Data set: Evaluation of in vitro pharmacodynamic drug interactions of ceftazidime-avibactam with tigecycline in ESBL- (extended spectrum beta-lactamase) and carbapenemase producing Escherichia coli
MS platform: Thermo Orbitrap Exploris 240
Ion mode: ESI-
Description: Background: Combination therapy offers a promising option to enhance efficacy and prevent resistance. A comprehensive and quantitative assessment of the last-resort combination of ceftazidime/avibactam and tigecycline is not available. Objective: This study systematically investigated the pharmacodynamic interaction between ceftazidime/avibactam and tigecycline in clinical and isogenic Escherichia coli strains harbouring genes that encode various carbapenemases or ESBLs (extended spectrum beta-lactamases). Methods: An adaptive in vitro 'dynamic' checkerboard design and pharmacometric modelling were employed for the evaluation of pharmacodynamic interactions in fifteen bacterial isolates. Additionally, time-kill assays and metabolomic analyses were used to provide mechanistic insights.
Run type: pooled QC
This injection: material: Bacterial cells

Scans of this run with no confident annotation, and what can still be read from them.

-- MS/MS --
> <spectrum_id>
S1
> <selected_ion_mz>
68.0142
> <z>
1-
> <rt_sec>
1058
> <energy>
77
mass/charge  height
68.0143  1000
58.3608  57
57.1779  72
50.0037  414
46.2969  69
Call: Ion C3H2NO-, likely [M-H]- of C3H3NO; structure open. This scan alone may not settle the call.
Peaks:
  m/z 50.0037 C3N- loss of H2O
  m/z 68.0143 C3H2NO- precursor

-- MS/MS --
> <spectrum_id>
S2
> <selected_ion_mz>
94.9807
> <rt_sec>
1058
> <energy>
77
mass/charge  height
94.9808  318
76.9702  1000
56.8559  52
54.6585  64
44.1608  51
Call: The ion is CH3O3S-. This scan alone may not settle the call.
Peaks:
  m/z 76.9702 CHO2S- loss of H2O
  m/z 94.9808 CH3O3S- precursor
Possible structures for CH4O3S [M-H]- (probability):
  Methanesulfonic acid, CS(=O)(=O)O: 0.23
  C=S(=O)(O)O: 0.03
  other: 0.74

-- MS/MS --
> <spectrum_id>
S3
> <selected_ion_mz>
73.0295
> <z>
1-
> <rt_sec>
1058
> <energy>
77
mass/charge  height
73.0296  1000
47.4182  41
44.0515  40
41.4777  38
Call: The ion is C3H5O2-. This scan alone may not settle the call.

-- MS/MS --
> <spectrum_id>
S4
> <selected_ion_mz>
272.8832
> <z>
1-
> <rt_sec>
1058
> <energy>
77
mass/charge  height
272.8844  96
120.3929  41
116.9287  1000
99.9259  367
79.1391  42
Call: Likely inorganic or metal-containing ion. This scan alone may not settle the call.

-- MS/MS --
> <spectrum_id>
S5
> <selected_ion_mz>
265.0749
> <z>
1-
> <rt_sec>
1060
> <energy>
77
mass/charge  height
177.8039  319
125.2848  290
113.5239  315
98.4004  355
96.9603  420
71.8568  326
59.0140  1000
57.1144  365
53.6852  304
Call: Tentative composition C10H17O6S-. Much of the strong signal is not assigned to this ion.

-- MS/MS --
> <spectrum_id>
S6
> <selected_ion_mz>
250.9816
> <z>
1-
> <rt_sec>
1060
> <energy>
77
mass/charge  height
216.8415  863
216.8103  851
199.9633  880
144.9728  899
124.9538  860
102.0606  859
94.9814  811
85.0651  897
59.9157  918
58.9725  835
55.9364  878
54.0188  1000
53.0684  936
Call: Likely inorganic or metal-containing ion.

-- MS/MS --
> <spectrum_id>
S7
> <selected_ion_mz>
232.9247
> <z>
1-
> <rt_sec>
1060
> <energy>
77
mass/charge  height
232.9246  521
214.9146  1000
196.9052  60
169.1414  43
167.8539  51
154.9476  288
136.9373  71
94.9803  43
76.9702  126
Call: Likely inorganic or metal-containing ion.

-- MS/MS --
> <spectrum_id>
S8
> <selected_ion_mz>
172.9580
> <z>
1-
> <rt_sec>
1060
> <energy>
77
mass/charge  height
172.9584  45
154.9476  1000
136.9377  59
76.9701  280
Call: Tentative composition C2H5O5S2-. Another ion of the same compound would help confirm this.
Peaks:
  m/z 76.9701 CHO2S- loss of CH4O3S
  m/z 136.9377 C2HO3S2- loss of 2 H2O
  m/z 154.9476 C2H3O4S2- loss of H2O
  m/z 172.9584 C2H5O5S2- precursor

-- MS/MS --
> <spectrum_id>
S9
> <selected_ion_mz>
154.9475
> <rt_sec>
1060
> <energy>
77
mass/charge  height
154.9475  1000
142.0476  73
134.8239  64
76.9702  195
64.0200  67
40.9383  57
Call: Likely inorganic or metal-containing ion. The spectrum may be mixed.

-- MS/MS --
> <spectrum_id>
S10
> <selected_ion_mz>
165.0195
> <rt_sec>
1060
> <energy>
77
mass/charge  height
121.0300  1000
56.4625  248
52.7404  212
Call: Ion C8H5O4-, likely [M-H]- of C8H6O4; structure open. This scan alone may not settle the call.
Peaks:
  m/z 121.0300 C7H5O2- loss of CO2

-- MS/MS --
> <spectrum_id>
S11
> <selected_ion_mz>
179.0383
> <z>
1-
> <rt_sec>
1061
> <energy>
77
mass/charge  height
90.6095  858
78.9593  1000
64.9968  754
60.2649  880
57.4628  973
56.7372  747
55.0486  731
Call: Tentative composition C6H11O4S-. This scan alone may not settle the call. Much of the strong signal is not assigned to this ion.

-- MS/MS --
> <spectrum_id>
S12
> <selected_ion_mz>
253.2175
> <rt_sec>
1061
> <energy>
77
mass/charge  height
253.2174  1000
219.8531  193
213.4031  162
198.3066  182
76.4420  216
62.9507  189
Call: The ion is C16H29O2-. This scan alone may not settle the call. The spectrum may be mixed.

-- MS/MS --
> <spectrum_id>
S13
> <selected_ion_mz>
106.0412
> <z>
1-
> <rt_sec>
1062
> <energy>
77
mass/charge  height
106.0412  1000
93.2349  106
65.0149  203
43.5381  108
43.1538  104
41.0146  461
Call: Ion C5H4N3-, likely [M-H]- of C5H5N3; structure open.
Peaks:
  m/z 65.0149 C3HN2- loss of C2H3N
  m/z 106.0412 C5H4N3- precursor
Possible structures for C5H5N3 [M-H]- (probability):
  5-ethynyl-1H-imidazol-2-amine, C#Cc1cnc(N)[nH]1: 0.10
  CC(CC#N)=NC#N (in silico): 0.04
  other: 0.86

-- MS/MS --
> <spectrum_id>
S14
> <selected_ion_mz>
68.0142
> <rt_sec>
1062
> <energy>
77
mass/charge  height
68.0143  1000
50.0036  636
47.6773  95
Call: Ion C3H2NO-, likely [M-H]- of C3H3NO; structure open. This scan alone may not settle the call.
Peaks:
  m/z 50.0036 C3N- loss of H2O
  m/z 68.0143 C3H2NO- precursor

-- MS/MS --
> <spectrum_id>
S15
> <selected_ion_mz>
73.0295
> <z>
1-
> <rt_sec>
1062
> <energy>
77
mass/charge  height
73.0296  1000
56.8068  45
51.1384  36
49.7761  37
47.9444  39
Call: The ion is C3H5O2-. This scan alone may not settle the call.

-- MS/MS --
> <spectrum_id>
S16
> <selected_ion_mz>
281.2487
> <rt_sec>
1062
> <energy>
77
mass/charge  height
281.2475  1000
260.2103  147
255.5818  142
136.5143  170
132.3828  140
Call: The ion is C18H33O2-. This scan alone may not settle the call.

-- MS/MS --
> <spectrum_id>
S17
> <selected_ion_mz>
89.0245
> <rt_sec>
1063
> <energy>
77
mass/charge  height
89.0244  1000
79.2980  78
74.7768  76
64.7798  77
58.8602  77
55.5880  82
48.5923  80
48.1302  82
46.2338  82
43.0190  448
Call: The ion is C3H5O3-. This scan alone may not settle the call.

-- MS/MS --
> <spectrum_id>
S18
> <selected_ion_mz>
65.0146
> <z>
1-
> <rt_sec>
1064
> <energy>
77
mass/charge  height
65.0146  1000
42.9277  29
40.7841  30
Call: The ion is C3HN2-. This scan alone may not settle the call.

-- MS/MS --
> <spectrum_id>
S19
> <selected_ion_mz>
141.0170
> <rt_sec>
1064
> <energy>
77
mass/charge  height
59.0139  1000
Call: Tentative composition C4H6NaO4-. Another ion of the same compound would help confirm this.
Peaks:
  m/z 59.0139 C2H3O2- loss of C2H3NaO2

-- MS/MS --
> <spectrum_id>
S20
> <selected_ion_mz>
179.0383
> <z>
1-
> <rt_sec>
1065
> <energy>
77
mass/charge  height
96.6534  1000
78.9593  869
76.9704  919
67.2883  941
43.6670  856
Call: Likely inorganic or metal-containing ion. This scan alone may not settle the call.

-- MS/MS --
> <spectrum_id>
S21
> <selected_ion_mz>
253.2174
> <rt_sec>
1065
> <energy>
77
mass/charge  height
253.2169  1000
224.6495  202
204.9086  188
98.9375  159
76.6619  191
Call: The ion is C16H29O2-. This scan alone may not settle the call. The spectrum may be mixed.

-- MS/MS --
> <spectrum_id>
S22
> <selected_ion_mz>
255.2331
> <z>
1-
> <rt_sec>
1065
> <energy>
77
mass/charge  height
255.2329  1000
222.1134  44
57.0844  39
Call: The ion is C16H31O2-. This scan alone may not settle the call.

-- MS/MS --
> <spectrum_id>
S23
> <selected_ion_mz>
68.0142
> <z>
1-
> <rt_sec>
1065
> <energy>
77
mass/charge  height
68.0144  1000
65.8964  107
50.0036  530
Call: Ion C3H2NO-, likely [M-H]- of C3H3NO; structure open. This scan alone may not settle the call.
Peaks:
  m/z 50.0036 C3N- loss of H2O
  m/z 68.0144 C3H2NO- precursor

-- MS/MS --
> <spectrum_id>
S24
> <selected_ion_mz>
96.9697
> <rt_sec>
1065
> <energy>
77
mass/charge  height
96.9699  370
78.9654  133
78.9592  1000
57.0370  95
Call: Tentative composition CH2ClO3-.
Peaks:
  m/z 78.9592 CClO2- loss of H2O
  m/z 96.9699 CH2ClO3- precursor
Possible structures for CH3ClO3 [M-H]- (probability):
  chloromethanetriol, OC(O)(O)Cl: 0.37
  other: 0.63

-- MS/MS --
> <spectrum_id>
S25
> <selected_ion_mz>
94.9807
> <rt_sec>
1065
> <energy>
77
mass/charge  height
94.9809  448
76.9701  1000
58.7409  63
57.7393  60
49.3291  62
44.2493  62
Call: Ion CH3O3S-, likely [M-H]- of CH4O3S; structure open. This scan alone may not settle the call.
Peaks:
  m/z 76.9701 CHO2S- loss of H2O
  m/z 94.9809 CH3O3S- precursor
Possible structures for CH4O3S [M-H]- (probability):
  Methanesulfonic acid, CS(=O)(=O)O: 0.29
  C=S(=O)(O)O: 0.05
  other: 0.66

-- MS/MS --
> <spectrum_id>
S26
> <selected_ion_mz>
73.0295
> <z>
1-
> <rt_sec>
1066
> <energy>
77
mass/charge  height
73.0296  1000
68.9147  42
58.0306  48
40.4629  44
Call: The ion is C3H5O2-. This scan alone may not settle the call.

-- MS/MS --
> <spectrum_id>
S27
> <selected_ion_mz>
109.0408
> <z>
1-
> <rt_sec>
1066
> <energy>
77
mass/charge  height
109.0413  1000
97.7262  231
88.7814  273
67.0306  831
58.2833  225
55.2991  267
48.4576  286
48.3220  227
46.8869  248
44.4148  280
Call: The ion is C5H5N2O-. This scan alone may not settle the call. Much of the strong signal is not assigned to this ion.

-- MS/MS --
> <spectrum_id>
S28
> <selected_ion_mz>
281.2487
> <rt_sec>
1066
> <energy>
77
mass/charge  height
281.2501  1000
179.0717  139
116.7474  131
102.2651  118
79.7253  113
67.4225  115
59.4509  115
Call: The ion is C18H33O2-. This scan alone may not settle the call.

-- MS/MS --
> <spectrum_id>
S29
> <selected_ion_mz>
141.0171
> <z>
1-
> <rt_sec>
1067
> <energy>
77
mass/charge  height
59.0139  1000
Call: Tentative composition C4H6NaO4-. Another ion of the same compound would help confirm this.
Peaks:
  m/z 59.0139 C2H3O2- loss of C2H3NaO2
